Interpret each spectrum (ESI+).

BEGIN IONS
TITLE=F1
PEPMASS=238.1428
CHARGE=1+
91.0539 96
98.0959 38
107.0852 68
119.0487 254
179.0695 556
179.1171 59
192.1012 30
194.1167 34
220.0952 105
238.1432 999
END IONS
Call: Fragments with one fitting formula: 107.0852 C8H11+, 98.0959 C6H12N+, 91.0539 C7H7+. Elutes at 1.1 min.

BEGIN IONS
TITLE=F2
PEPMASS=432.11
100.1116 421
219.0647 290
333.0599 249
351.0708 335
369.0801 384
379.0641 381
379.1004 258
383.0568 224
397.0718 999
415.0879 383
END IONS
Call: Fragments with one fitting formula: 100.1116 C6H14N+. Elutes at 1.1 min.

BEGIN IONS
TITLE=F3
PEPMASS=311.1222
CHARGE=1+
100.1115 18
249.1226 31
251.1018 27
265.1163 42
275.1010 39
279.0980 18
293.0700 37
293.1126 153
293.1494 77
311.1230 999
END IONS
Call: Fragments with one fitting formula: 100.1115 C6H14N+. Elutes at 1.1 min.

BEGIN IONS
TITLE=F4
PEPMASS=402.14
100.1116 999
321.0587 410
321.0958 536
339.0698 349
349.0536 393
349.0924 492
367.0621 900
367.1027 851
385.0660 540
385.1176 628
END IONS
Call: Fragments with one fitting formula: 100.1116 C6H14N+. Elutes at 1.1 min.

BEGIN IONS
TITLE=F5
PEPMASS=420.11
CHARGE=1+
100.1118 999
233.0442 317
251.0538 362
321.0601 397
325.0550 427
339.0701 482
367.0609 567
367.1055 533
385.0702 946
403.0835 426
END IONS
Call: Fragments with one fitting formula: 100.1118 C6H14N+. Elutes at 1.2 min.

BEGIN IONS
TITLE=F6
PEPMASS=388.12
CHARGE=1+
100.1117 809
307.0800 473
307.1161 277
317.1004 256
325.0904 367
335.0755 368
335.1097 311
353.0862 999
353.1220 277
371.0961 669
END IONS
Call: Fragments with one fitting formula: 100.1117 C6H14N+. Elutes at 1.2 min.

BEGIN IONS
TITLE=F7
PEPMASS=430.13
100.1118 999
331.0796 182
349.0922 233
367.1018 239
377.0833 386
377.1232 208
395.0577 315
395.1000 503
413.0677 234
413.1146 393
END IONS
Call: Fragments with one fitting formula: 100.1118 C6H14N+. Elutes at 1.2 min.

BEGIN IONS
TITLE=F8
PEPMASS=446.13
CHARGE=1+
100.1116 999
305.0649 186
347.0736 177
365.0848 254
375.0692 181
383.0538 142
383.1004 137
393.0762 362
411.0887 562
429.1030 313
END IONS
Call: Fragments with one fitting formula: 100.1116 C6H14N+. Elutes at 1.2 min.

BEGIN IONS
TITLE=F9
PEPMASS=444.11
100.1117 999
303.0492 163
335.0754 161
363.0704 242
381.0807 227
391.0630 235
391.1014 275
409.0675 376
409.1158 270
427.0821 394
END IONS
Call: Fragments with one fitting formula: 100.1117 C6H14N+. Elutes at 1.2 min.

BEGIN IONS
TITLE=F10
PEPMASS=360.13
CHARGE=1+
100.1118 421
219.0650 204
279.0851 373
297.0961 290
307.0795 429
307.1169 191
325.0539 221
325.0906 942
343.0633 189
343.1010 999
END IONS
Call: Fragments with one fitting formula: 100.1118 C6H14N+. Elutes at 1.2 min.

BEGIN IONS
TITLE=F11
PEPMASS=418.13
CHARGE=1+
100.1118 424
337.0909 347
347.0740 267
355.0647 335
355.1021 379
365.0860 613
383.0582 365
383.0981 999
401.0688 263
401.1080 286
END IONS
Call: Fragments with one fitting formula: 100.1118 C6H14N+. Elutes at 1.2 min.

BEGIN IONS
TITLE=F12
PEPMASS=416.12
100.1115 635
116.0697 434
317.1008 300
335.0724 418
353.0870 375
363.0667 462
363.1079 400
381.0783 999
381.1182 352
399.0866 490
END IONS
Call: Fragments with one fitting formula: 116.0697 C5H10NO2+, 100.1115 C6H14N+. Elutes at 1.2 min.

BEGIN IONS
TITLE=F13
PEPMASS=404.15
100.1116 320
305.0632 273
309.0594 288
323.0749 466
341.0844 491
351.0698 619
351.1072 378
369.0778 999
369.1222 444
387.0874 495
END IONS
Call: Fragments with one fitting formula: 100.1116 C6H14N+. Elutes at 1.2 min.

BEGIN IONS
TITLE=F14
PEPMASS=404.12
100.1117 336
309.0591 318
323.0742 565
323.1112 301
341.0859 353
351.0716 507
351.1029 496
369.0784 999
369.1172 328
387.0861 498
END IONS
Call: Fragments with one fitting formula: 100.1117 C6H14N+. Elutes at 1.2 min.

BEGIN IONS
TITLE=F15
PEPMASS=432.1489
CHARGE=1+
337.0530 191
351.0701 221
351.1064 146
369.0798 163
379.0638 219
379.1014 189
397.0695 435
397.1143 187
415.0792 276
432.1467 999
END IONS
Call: Unassigned. Elutes at 1.2 min.

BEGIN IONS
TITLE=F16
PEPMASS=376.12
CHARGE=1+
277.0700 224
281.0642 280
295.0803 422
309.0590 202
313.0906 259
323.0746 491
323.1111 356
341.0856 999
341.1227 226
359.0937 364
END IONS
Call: Unassigned. Elutes at 1.3 min.

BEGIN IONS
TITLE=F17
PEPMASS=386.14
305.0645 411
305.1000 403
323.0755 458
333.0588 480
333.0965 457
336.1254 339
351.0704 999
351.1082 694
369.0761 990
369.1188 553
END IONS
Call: Unknown. Elutes at 1.3 min.

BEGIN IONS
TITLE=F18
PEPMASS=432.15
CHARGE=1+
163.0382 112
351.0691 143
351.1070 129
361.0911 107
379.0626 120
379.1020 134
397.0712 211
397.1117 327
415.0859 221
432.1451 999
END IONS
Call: Unknown. Elutes at 1.7 min.

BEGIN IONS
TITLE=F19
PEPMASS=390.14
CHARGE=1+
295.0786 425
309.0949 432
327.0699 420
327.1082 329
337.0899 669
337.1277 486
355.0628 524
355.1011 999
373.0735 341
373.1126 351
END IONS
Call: No annotation. Elutes at 1.9 min.

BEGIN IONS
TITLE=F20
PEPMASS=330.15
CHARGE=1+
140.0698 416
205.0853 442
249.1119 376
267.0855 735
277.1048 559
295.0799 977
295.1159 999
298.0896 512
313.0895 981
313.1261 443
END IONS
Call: Fragments with one fitting formula: 140.0698 C7H10NO2+. Elutes at 1.9 min.

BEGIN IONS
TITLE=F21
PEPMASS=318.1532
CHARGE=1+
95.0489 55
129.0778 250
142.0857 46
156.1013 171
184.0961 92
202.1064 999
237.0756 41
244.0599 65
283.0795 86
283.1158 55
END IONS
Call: Fragments with one fitting formula: 156.1013 C8H14NO2+, 95.0489 C6H7O+. Elutes at 2.0 min.

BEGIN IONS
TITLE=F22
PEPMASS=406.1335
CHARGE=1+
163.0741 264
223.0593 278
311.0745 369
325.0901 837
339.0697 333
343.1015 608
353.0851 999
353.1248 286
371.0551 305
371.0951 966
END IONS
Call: Not annotated. Elutes at 2.0 min.

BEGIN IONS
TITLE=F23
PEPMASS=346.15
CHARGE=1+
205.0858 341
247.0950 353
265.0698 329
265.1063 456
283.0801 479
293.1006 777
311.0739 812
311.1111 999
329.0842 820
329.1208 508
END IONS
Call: Not annotated. Elutes at 2.0 min.

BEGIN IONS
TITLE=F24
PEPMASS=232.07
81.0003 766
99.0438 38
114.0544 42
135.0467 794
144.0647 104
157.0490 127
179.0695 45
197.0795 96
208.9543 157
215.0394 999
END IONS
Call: Fragments with one fitting formula: 157.0490 C7H9O4+. Elutes at 2.1 min.

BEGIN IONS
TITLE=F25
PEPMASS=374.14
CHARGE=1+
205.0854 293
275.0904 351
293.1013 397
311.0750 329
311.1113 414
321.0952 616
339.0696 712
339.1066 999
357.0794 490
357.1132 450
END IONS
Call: No annotation. Elutes at 2.1 min.

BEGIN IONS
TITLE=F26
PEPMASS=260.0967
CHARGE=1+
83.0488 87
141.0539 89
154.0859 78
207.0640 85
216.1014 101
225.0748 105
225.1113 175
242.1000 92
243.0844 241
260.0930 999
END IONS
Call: Fragments with one fitting formula: 154.0859 C8H12NO2+, 83.0488 C5H7O+. Elutes at 2.1 min.

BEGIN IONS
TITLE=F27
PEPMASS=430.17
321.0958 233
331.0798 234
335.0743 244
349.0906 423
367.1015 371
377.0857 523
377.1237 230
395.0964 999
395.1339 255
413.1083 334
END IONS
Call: No annotation. Elutes at 2.1 min.

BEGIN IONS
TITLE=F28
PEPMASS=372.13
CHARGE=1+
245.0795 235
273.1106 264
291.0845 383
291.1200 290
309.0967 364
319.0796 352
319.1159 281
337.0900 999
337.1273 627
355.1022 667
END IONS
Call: Not annotated. Elutes at 2.1 min.

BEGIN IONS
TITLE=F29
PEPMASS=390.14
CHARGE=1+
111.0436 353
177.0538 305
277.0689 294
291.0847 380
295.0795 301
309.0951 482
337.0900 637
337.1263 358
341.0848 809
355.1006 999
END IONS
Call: Fragments with one fitting formula: 111.0436 C6H7O2+. Elutes at 2.3 min.

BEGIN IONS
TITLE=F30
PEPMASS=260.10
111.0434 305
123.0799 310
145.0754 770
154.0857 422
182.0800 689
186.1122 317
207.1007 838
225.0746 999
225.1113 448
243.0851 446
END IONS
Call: Fragments with one fitting formula: 154.0857 C8H12NO2+, 145.0754 C9H9N2+, 123.0799 C8H11O+, 111.0434 C6H7O2+. Elutes at 2.3 min.

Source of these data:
Source given for the study: environmental samples
Acquired on: Q Exactive
Material: soil dissolved organic matter
Extract: solid phase extraction (PPL), methanol
Setting: Amazon rain-forest soil
Method: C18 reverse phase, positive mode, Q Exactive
Project: Soil DOM
Keywords: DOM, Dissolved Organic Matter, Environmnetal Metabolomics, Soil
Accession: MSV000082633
